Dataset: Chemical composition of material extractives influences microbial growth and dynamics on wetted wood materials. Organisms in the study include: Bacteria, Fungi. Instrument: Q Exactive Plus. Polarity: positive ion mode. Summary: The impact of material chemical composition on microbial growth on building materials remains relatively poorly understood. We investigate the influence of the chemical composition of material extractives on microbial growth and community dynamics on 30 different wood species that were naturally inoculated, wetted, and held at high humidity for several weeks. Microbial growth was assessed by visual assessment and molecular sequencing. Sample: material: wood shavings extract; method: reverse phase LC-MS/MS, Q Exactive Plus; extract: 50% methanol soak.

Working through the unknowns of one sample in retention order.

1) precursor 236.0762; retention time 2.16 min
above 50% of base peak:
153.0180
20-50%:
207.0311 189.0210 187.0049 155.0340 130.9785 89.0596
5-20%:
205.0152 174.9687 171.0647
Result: Likely formula C8H10O7 ([M+NH4]+, ion C8H14NO7+).

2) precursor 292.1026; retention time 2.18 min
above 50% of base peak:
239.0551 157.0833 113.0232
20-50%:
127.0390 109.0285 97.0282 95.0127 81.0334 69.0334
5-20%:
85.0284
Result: Likely formula C11H14O8 ([M+NH4]+, ion C11H18NO8+).
Chance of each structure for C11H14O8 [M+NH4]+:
O=C(OCC1OC(O)C(O)C(O)C1O)c1ccco1 (in silico), p=0.13
something else, p=0.87
Assigned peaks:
69.0334 C4H5O+
81.0334 C5H5O+
85.0284 C4H5O2+
95.0127 C5H3O2+
97.0282 C5H5O2+
109.0285 C6H5O2+
113.0232 C5H5O3+
127.0390 C6H7O3+
239.0551 C11H11O6+ loss of 2 H2O + NH3

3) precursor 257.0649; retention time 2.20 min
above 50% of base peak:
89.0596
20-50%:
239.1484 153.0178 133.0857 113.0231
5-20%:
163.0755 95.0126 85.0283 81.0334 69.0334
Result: Best ion formula, uncertain: C11H13O7+.
Assigned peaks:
69.0334 C4H5O+
81.0334 C5H5O+
85.0283 C4H5O2+
89.0596 C4H9O2+
95.0126 C5H3O2+
113.0231 C5H5O3+
153.0178 C7H5O4+

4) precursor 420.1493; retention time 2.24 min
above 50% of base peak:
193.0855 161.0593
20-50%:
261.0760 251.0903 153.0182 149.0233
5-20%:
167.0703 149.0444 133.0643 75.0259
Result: Formula candidates: C17H26NO11+ (81% of fragment height). Top candidate: [M+NH4]+ of C17H22O11. If C17H26NO11+: assigned ions: 261.0760 C14H13O5+, 251.0903 C13H15O5+, 193.0855 C11H13O3+, 167.0703 C9H11O3+, 161.0593 C10H9O2+, 153.0182 C7H5O4+, 149.0444 C5H9O5+, 149.0233 C8H5O3+, 133.0643 C9H9O+.

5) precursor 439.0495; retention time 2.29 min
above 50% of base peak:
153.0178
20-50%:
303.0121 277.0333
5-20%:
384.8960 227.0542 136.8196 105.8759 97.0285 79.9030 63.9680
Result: Formula candidates: C18H15O13+ (65% of fragment height); C12H16N4O12P+ (65% of fragment height). If C18H15O13+: fragment formulas: 277.0333 C13H9O7+, 227.0542 C10H11O6+, 153.0178 C7H5O4+, 97.0285 C5H5O2+.

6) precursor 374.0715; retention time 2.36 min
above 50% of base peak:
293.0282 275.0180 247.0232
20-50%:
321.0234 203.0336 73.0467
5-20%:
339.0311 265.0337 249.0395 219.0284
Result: Likely Chebulic acid, O=C(O)CC(C(=O)O)C1c2c(cc(O)c(O)c2O)C(=O)OC1C(=O)O or a close isomer (C14H12O11, [M+NH4]+).
Chance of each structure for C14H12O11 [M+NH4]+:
Chebulic acid, O=C(O)CC(C(=O)O)C1c2c(cc(O)c(O)c2O)C(=O)OC1C(=O)O, p=0.38
O=COC1OC(=O)c2cc(O)c(O)c(O)c2C1C(CC(=O)O)C(=O)O, p=0.07
O=COC(CC(=O)O)C1c2c(cc(O)c(O)c2O)C(=O)OC1C(=O)O, p=0.07
something else, p=0.48
Assigned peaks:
203.0336 C11H7O4+
219.0284 C11H7O5+
247.0232 C12H7O6+
249.0395 C12H9O6+
265.0337 C12H9O7+
275.0180 C13H7O7+ loss of CH9NO4
293.0282 C13H9O8+ loss of CH7NO3
321.0234 C14H9O9+ loss of 2 H2O + NH3

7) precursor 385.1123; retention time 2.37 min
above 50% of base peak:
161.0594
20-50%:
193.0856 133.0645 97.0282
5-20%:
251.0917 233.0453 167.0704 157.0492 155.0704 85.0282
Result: Likely formula C17H20O10 ([M+H]+, ion C17H21O10+).
Assigned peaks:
85.0282 C4H5O2+
97.0282 C5H5O2+
133.0645 C9H9O+
155.0704 C8H11O3+
157.0492 C7H9O4+
161.0594 C10H9O2+
167.0704 C9H11O3+
193.0856 C11H13O3+
233.0453 C12H9O5+
251.0917 C13H15O5+

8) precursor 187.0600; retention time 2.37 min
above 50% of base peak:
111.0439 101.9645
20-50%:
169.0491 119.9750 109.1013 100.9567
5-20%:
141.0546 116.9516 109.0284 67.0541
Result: Likely formula C8H10O5 ([M+H]+, ion C8H11O5+). Much of the strong signal is not assigned to this ion.

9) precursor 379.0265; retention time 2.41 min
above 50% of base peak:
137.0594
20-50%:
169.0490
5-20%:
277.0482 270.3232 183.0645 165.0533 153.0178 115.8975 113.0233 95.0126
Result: Tentatively Chebulic acid, O=C(O)CC(C(=O)O)C1c2c(cc(O)c(O)c2O)C(=O)OC1C(=O)O or a related isomer (C14H12O11, [M+Na]+). This ion alone may not settle the call.
Assigned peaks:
95.0126 C5H3O2+
113.0233 C5H5O3+
137.0594 C8H9O2+
153.0178 C7H5O4+
169.0490 C8H9O4+

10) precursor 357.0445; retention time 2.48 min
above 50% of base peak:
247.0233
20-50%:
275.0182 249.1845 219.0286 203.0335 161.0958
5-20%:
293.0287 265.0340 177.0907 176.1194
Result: Likely Chebulic acid, O=C(O)CC(C(=O)O)C1c2c(cc(O)c(O)c2O)C(=O)OC1C(=O)O or a close isomer (C14H12O11, [M+H]+).
Chance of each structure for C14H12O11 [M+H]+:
Chebulic acid, O=C(O)CC(C(=O)O)C1c2c(cc(O)c(O)c2O)C(=O)OC1C(=O)O, p=0.18
O=COC1OC(=O)c2cc(O)c(O)c(O)c2C1C(CC(=O)O)C(=O)O, p=0.08
O=COC(CC(=O)O)C1c2c(cc(O)c(O)c2O)C(=O)OC1C(=O)O, p=0.08
something else, p=0.66
Assigned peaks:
203.0335 C11H7O4+
219.0286 C11H7O5+
247.0233 C12H7O6+
265.0340 C12H9O7+ loss of C2H4O4
275.0182 C13H7O7+ loss of CH6O4
293.0287 C13H9O8+ loss of CH2O2 + H2O

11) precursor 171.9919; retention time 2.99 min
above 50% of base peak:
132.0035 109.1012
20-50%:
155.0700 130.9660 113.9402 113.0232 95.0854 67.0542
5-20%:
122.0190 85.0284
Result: Unknown.

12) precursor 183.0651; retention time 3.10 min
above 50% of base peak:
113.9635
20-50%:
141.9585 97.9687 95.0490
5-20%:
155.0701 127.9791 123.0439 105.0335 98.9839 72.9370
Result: Likely formula C9H10O4 ([M+H]+, ion C9H11O4+). Much of the strong signal is not assigned to this ion.

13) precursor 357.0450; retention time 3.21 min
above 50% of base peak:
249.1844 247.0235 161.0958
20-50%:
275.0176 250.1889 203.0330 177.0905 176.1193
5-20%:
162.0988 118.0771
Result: Likely Chebulic acid, O=C(O)CC(C(=O)O)C1c2c(cc(O)c(O)c2O)C(=O)OC1C(=O)O or a close isomer (C14H12O11, [M+H]+).
Chance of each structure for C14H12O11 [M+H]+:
Chebulic acid, O=C(O)CC(C(=O)O)C1c2c(cc(O)c(O)c2O)C(=O)OC1C(=O)O, p=0.18
O=COC1OC(=O)c2cc(O)c(O)c(O)c2C1C(CC(=O)O)C(=O)O, p=0.08
O=COC(CC(=O)O)C1c2c(cc(O)c(O)c2O)C(=O)OC1C(=O)O, p=0.08
something else, p=0.66
Assigned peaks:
118.0771 C9H10+•
203.0330 C11H7O4+
247.0235 C12H7O6+
275.0176 C13H7O7+ loss of CH6O4

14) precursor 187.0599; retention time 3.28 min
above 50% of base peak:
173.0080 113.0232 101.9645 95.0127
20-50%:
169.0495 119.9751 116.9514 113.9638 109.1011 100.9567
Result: Likely formula C8H10O5 ([M+H]+, ion C8H11O5+). Much of the strong signal is not assigned to this ion.

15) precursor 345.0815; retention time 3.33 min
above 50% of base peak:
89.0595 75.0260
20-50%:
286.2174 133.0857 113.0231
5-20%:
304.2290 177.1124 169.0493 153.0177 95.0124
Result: Best ion formula, uncertain: C14H17O10+.
Chance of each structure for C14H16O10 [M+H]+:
Theogallin, O=C(OC1CC(O)(C(=O)O)CC(O)C1O)c1cc(O)c(O)c(O)c1, p=0.15
something else, p=0.85
Assigned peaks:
89.0595 C4H9O2+
95.0124 C5H3O2+
113.0231 C5H5O3+
133.0857 C6H13O3+
153.0177 C7H5O4+
169.0493 C8H9O4+

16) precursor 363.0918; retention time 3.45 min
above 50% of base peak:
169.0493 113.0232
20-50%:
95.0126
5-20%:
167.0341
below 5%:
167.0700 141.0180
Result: Best ion formula, uncertain: C14H19O11+.
Assigned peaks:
95.0126 C5H3O2+
113.0232 C5H5O3+
141.0180 C6H5O4+
167.0341 C8H7O4+
169.0493 C8H9O4+

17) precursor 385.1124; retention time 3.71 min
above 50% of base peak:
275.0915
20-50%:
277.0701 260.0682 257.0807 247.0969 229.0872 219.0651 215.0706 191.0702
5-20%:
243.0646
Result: Best ion formula, uncertain: C17H21O10+.
Assigned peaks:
191.0702 C11H11O3+
215.0706 C13H11O3+
219.0651 C12H11O4+
243.0646 C14H11O4+
247.0969 C14H15O4+
257.0807 C15H13O4+
260.0682 C14H12O5+•
275.0915 C15H15O5+
277.0701 C14H13O6+

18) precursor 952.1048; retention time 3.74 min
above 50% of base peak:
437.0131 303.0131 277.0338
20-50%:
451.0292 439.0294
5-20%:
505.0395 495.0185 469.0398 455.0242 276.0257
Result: Tentatively O=C1OCC2OC(=O)c3cc(O)c(O)c(O)c3-c3c(O)c(O)c(O)c4c3C(=O)OC(C2OC(=O)c2cc(O)c(O)c(O)c2-c2cc1c(O)c(O)c2O)C1OC(=O)c2c-4c(O)c(O)c(O)c2C1O or a related isomer (C41H26O26, [M+NH4]+).
Chance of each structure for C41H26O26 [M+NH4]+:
Castalagin, O=C1OCC2OC(=O)c3cc(O)c(O)c(O)c3-c3c(O)c(O)c(O)c4c3C(=O)OC(C2OC(=O)c2cc(O)c(O)c(O)c2-c2c1cc(O)c(O)c2O)C1OC(=O)c2c-4c(O)c(O)c(O)c2C1O, p=0.18
O=C1OC2C(COC(=O)c3cc(O)c(O)c(O)c3-c3cc1c(O)c(O)c3O)OC(=O)c1cc(O)c(O)c(O)c1-c1c(O)c(O)c(O)c3c1C(=O)OC2C1OC(=O)c2c-3c(O)c(O)c(O)c2C1O, p=0.04
O=C1OCC2OC(=O)c3cc(O)c(O)c(O)c3-c3c(O)c(O)c(O)c4c3C(=O)OC(C2OC(=O)c2cc(O)c(O)c(O)c2-c2cc1c(O)c(O)c2O)C1OC(=O)c2c-4c(O)c(O)c(O)c2C1O, p=0.03
something else, p=0.75
Assigned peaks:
276.0257 C13H8O7+•
277.0338 C13H9O7+
439.0294 C21H11O11+
455.0242 C21H11O12+
469.0398 C22H13O12+
505.0395 C25H13O12+

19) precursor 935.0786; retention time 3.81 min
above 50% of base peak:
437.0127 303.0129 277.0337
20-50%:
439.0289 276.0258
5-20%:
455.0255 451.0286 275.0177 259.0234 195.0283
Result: Tentatively Castalagin, O=C1OCC2OC(=O)c3cc(O)c(O)c(O)c3-c3c(O)c(O)c(O)c4c3C(=O)OC(C2OC(=O)c2cc(O)c(O)c(O)c2-c2c1cc(O)c(O)c2O)C1OC(=O)c2c-4c(O)c(O)c(O)c2C1O or a related isomer (C41H26O26, [M+H]+). Class: Tannins.
Chance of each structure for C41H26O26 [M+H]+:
Castalagin, O=C1OCC2OC(=O)c3cc(O)c(O)c(O)c3-c3c(O)c(O)c(O)c4c3C(=O)OC(C2OC(=O)c2cc(O)c(O)c(O)c2-c2c1cc(O)c(O)c2O)C1OC(=O)c2c-4c(O)c(O)c(O)c2C1O, p=0.28
O=C1OCC2OC(=O)c3cc(O)c(O)c(O)c3-c3c(O)c(O)c(O)c4c3C(=O)OC(C2OC(=O)c2cc(O)c(O)c(O)c2-c2cc1c(O)c(O)c2O)C1OC(=O)c2c-4c(O)c(O)c(O)c2C1O, p=0.06
O=C1OC2C(COC(=O)c3cc(O)c(O)c(O)c3-c3cc1c(O)c(O)c3O)OC(=O)c1cc(O)c(O)c(O)c1-c1c(O)c(O)c(O)c3c1C(=O)OC2C1OC(=O)c2c-3c(O)c(O)c(O)c2C1O, p=0.04
something else, p=0.62
Assigned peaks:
195.0283 C9H7O5+
259.0234 C13H7O6+
275.0177 C13H7O7+
276.0258 C13H8O7+•
277.0337 C13H9O7+
439.0289 C21H11O11+
455.0255 C21H11O12+

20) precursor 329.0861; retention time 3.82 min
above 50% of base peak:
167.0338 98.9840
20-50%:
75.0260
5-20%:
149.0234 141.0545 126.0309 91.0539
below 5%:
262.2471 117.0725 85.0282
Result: Best ion formula, uncertain: C14H17O9+. Much of the strong signal is not assigned to this ion.

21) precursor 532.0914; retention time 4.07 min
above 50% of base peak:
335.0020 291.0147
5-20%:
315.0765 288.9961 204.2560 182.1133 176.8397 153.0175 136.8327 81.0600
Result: Unassigned.

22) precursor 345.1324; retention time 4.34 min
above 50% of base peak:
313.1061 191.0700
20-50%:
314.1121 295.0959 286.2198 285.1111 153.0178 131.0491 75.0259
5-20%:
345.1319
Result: Best ion formula, uncertain: C19H21O6+. This scan alone may not settle the call.
Assigned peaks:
131.0491 C9H7O+
153.0178 C7H5O4+
191.0700 C11H11O3+
285.1111 C17H17O4+ loss of C2H4O2
295.0959 C18H15O4+ loss of CH6O2
313.1061 C18H17O5+ loss of CH4O
345.1319 C19H21O6+ precursor

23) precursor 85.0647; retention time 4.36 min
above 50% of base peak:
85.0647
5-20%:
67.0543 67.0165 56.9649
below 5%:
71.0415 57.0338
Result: Likely formula C5H8O ([M+H]+, ion C5H9O+).

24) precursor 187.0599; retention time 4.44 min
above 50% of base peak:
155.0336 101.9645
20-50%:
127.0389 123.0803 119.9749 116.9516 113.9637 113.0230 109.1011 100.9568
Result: Likely formula C8H10O5 ([M+H]+, ion C8H11O5+). Much of the strong signal is not assigned to this ion.

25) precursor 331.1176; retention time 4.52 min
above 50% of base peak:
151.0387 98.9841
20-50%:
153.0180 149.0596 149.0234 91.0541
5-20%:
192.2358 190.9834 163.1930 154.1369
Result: Likely formula C18H18O6 ([M+H]+, ion C18H19O6+).
Assigned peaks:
91.0541 C7H7+
149.0234 C8H5O3+
149.0596 C9H9O2+
151.0387 C8H7O3+
153.0180 C7H5O4+

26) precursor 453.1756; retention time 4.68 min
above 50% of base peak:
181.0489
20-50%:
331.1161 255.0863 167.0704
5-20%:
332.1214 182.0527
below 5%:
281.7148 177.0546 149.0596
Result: Best ion formula, uncertain: C22H29O10+. This scan alone may not settle the call.
Assigned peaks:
149.0596 C9H9O2+
167.0704 C9H11O3+
177.0546 C10H9O3+
181.0489 C9H9O4+
255.0863 C12H15O6+
331.1161 C18H19O6+

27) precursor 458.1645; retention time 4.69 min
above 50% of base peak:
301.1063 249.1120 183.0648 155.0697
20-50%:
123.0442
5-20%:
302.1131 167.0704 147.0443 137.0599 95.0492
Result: Likely formula C20H24O11 ([M+NH4]+, ion C20H28NO11+).
Assigned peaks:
95.0492 C6H7O+
123.0442 C7H7O2+
137.0599 C8H9O2+
147.0443 C9H7O2+
155.0697 C8H11O3+
167.0704 C9H11O3+
183.0648 C9H11O4+
249.1120 C14H17O4+
301.1063 C17H17O5+

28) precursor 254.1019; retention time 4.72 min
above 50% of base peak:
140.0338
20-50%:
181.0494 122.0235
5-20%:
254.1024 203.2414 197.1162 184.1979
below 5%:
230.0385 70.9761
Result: Likely formula C12H15NO5 ([M+H]+, ion C12H16NO5+).
Assigned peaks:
122.0235 C6H4NO2+
140.0338 C6H6NO3+
181.0494 C9H9O4+ loss of C3H7NO
254.1024 C12H16NO5+ precursor

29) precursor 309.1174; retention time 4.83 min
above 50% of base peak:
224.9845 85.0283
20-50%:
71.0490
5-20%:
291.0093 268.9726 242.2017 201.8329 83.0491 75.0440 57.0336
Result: Ion formula C12H21O9+; adduct and structure open.
Chance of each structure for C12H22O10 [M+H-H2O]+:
Neohesperidose, CC1OC(OC2C(O)OC(CO)C(O)C2O)C(O)C(O)C1O, p=0.30
Robinose, CC1OC(OCC2OC(O)C(O)C(O)C2O)C(O)C(O)C1O, p=0.18
CC1OC(OC2OC(CO)C(O)C(O)C2O)C(O)C(O)C1O, p=0.05
beta-Fucp-(1->3)-Glcp, CC1OC(OC2C(O)C(O)OC(CO)C2O)C(O)C(O)C1O, p=0.03
something else, p=0.44
Assigned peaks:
57.0336 C3H5O+
71.0490 C4H7O+
75.0440 C3H7O2+
83.0491 C5H7O+
85.0283 C4H5O2+

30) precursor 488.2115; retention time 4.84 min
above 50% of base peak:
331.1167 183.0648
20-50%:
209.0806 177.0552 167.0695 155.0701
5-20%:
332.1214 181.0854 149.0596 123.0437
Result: Likely formula C22H30O11 ([M+NH4]+, ion C22H34NO11+).
Chance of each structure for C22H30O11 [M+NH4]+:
COc1cc(C(O)C(CO)Oc2c(OC)cc(C(O)C(O)CO)cc2OC)cc(OC)c1O (in silico), p=0.16
something else, p=0.84
Assigned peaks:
123.0437 C7H7O2+
149.0596 C9H9O2+
155.0701 C8H11O3+
167.0695 C9H11O3+
177.0552 C10H9O3+
181.0854 C10H13O3+
183.0648 C9H11O4+
209.0806 C11H13O4+

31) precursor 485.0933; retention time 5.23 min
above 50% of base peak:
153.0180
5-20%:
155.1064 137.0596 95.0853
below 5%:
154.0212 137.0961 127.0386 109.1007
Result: Likely O=C(OCC1OC(OC(=O)c2cc(O)c(O)c(O)c2)C(O)C(O)C1O)c1cc(O)c(O)c(O)c1 or a close isomer (C20H20O14, [M+H]+).
Assigned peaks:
95.0853 C7H11+
137.0596 C8H9O2+
137.0961 C9H13O+
153.0180 C7H5O4+
155.1064 C9H15O2+

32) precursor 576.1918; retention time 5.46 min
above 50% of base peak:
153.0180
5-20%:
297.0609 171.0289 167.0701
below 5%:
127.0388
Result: Likely formula C24H30O15 ([M+NH4]+, ion C24H34NO15+).
Chance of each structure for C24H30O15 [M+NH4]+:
COc1cc(C(O)C(CO)OC2OC(COC(=O)c3cc(O)c(O)c(O)c3)C(O)C(O)C2O)cc(OC)c1O (in silico), p=0.09
COc1cc(C(O)C(O)CO)cc(OC)c1OC1OC(COC(=O)c2cc(O)c(O)c(O)c2)C(O)C(O)C1O (in silico), p=0.03
something else, p=0.88
Assigned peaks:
127.0388 C6H7O3+
153.0180 C7H5O4+
167.0701 C9H11O3+
171.0289 C7H7O5+
297.0609 C13H13O8+

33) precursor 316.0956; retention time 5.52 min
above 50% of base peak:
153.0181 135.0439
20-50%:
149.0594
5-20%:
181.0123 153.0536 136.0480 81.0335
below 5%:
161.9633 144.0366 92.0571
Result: Small ions: 81.0335 C5H5O+. Formula candidates: C12H18N3O5S+ (90% of fragment height).

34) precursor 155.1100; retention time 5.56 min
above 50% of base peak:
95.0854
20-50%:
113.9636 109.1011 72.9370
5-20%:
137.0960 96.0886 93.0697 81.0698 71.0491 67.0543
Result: Unassigned.
